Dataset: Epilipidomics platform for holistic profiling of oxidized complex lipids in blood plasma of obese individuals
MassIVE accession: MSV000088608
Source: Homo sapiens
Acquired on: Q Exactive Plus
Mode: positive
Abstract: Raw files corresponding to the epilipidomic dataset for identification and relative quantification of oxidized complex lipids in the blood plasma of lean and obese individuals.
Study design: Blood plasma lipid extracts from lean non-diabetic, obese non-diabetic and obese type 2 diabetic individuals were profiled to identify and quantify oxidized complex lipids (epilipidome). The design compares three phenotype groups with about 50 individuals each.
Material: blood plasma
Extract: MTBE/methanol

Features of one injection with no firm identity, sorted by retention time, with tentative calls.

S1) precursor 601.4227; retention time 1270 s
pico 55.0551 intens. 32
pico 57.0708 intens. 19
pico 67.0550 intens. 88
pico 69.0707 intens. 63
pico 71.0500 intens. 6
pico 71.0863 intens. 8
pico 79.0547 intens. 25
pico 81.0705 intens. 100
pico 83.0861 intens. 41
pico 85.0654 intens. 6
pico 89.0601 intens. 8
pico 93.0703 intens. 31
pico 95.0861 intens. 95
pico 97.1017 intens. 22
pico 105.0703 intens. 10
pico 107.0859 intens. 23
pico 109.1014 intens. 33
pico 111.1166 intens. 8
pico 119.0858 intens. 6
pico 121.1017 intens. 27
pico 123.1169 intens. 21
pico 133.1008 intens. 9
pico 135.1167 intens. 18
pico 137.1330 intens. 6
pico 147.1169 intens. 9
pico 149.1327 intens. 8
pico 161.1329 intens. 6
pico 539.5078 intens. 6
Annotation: By mass alone: 161.1329 C12H17+, 149.1327 C11H17+, 137.1330 C10H17+, 123.1169 C9H15+, 119.0858 C9H11+, 109.1014 C8H13+, 107.0859 C8H11+, 105.0703 C8H9+, 97.1017 C7H13+, 95.0861 C7H11+, 93.0703 C7H9+, 89.0601 C4H9O2+, 85.0654 C5H9O+, 83.0861 C6H11+, 81.0705 C6H9+, 79.0547 C6H7+, 71.0863 C5H11+.

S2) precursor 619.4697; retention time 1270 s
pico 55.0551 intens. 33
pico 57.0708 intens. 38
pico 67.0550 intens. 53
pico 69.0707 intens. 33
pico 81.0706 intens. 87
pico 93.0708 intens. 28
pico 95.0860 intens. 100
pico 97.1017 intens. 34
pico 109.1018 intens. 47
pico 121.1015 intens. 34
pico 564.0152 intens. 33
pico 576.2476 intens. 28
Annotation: Ion formula probably C41H63O4+.
Assigned peaks: 55.0551 = C4H7+; 57.0708 = C4H9+; 67.0550 = C5H7+; 69.0707 = C5H9+; 81.0706 = C6H9+; 93.0708 = C7H9+; 95.0860 = C7H11+; 97.1017 = C7H13+; 109.1018 = C8H13+

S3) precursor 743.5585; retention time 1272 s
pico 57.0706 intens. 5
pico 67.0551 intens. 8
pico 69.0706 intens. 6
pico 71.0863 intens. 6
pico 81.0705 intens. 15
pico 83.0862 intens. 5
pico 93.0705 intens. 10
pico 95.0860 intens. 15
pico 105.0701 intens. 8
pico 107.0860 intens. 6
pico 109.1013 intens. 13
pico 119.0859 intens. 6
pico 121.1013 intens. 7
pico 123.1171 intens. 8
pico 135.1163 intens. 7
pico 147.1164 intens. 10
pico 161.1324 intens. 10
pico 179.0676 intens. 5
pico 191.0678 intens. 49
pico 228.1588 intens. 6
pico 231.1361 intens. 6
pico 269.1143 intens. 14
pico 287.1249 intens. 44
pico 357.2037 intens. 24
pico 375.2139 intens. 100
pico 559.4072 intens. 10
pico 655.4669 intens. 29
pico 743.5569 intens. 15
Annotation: Ion formula probably C47H76NaO5+.

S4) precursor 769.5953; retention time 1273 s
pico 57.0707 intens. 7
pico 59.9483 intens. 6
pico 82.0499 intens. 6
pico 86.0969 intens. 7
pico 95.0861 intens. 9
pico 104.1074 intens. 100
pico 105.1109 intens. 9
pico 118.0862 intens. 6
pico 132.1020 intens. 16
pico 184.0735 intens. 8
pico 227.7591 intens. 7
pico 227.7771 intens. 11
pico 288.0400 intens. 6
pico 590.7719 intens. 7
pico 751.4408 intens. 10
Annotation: By mass alone: 132.1020 C6H14NO2+, 104.1074 C5H14NO+, 95.0861 C7H11+, 86.0969 C5H12N+. Possible markers: 104.1074 (choline).

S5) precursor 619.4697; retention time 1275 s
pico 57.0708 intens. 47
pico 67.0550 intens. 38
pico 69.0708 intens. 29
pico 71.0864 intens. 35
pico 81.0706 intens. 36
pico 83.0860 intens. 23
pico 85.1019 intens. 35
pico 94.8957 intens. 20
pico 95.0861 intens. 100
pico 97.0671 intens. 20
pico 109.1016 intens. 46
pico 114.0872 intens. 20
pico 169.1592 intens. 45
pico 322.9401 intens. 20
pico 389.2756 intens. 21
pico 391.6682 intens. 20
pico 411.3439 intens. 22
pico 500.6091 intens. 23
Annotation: Ion formula probably C41H63O4+.
Assigned peaks: 57.0708 = C4H9+; 67.0550 = C5H7+; 69.0708 = C5H9+; 71.0864 = C5H11+; 81.0706 = C6H9+; 83.0860 = C6H11+; 85.1019 = C6H13+; 95.0861 = C7H11+; 109.1016 = C8H13+; 169.1592 = C11H21O+

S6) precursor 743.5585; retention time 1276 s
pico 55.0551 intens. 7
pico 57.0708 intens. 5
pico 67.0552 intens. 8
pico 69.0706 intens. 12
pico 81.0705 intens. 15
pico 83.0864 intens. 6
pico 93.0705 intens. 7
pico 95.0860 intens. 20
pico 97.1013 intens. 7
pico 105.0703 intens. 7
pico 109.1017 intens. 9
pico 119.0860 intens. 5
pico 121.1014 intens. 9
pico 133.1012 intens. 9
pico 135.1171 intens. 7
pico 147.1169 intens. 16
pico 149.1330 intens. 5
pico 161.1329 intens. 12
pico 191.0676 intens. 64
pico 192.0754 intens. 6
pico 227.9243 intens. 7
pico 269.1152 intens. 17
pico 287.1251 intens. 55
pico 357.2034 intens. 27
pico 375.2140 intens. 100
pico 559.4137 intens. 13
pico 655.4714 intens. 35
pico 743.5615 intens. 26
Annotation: Ion formula probably C47H76NaO5+.

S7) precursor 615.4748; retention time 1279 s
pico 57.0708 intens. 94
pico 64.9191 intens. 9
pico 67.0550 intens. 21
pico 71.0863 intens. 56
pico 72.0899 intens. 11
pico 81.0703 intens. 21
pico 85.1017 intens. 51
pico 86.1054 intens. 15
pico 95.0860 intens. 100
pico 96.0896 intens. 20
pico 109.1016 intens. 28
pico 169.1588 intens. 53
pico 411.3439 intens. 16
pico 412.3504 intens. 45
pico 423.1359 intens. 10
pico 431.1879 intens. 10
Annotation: By mass alone: 109.1016 C8H13+, 95.0860 C7H11+, 85.1017 C6H13+, 81.0703 C6H9+.

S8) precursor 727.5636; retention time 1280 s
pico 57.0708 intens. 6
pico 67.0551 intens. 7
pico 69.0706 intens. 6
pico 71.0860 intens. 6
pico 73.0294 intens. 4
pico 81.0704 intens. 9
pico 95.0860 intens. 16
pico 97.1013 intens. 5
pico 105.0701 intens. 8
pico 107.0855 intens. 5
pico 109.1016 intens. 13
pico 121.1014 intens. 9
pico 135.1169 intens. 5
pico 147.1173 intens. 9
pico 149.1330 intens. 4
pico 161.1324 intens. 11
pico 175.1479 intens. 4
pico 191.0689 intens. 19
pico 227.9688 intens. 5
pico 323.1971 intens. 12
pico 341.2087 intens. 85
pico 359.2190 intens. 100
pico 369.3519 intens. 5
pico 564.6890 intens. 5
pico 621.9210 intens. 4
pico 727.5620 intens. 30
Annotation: Ion formula probably C47H76NaO4+.
